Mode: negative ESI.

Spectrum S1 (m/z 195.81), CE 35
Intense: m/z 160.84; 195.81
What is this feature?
Likely inorganic or metal-containing ion. A better scan would help confirm this. Estimated probability 0.78. Elutes at 314 s.

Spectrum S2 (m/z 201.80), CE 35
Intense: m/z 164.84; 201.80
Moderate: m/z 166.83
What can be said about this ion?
Likely inorganic or metal-containing ion. A better scan would help confirm this. Estimated probability 0.78. Elutes at 322 s.

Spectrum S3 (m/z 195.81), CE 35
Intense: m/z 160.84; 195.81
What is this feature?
Likely inorganic or metal-containing ion. A better scan would help confirm this. Estimated probability 0.78. Elutes at 327 s.

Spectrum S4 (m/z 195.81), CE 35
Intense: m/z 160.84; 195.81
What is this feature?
Likely inorganic or metal-containing ion. A better scan would help confirm this. Estimated probability 0.77. Elutes at 820 s.

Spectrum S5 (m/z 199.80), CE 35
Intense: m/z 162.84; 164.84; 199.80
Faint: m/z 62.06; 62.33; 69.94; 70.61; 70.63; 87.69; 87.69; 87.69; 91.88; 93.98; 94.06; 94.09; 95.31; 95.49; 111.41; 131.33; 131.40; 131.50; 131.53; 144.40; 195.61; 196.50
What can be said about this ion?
Likely inorganic or metal-containing ion. A better scan would help confirm this. Estimated probability 0.78. Elutes at 820 s.

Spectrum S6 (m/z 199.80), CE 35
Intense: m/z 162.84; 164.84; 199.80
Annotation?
Likely inorganic or metal-containing ion. A better scan would help confirm this. Estimated probability 0.78. Elutes at 832 s.

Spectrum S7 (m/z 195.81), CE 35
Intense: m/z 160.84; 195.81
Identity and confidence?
Likely inorganic or metal-containing ion. A better scan would help confirm this. Estimated probability 0.78. Elutes at 843 s.

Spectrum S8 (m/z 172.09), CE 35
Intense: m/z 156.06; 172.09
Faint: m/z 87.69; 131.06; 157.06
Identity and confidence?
Tentative composition C10H10N3-. A better scan would help confirm this. Elutes at 845 s.

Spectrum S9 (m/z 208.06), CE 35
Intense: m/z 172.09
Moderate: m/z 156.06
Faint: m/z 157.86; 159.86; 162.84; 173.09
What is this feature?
Tentative composition C10H11ClN3-. Another ion of the same compound would help confirm this. Elutes at 856 s.

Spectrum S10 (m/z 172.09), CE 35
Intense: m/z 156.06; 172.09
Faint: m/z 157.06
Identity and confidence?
Tentative composition C10H10N3-. A better scan would help confirm this. Elutes at 858 s.

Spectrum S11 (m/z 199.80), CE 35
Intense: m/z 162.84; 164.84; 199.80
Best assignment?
Likely inorganic or metal-containing ion. A better scan would help confirm this. Estimated probability 0.78. Elutes at 858 s.

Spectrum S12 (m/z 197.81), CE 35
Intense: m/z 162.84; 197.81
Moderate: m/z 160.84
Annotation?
Likely inorganic or metal-containing ion. A better scan would help confirm this. Estimated probability 0.78. Elutes at 863 s.

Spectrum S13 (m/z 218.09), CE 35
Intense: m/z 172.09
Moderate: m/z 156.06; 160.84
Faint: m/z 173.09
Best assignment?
Tentative composition C11H12N3O2-. Another ion of the same compound would help confirm this. Elutes at 866 s.

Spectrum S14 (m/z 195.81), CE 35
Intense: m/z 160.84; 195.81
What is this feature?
Likely inorganic or metal-containing ion. A better scan would help confirm this. Estimated probability 0.78. Elutes at 868 s.

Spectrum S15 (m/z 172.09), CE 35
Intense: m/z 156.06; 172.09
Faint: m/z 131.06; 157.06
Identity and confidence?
Tentative composition C10H10N3-. A better scan would help confirm this. Elutes at 870 s.

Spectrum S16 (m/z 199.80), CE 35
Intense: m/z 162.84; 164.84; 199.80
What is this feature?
Likely inorganic or metal-containing ion. A better scan would help confirm this. Estimated probability 0.77. Elutes at 871 s.

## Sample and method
Mass spectrometer: Thermo Q Exactive Orbitrap
Study design: Retinal metabolite changes in transgenic Xenopus laevis after optic nerve crush injury, compared with sham surgery and uninjured contralateral controls. Retinas were sampled 12 and 27 days after injury, with pooled retinas per sample.
Run type: blank
Project: Metabolomic analysis of Axon Regeneration in Xenopus laevis Retina
Repository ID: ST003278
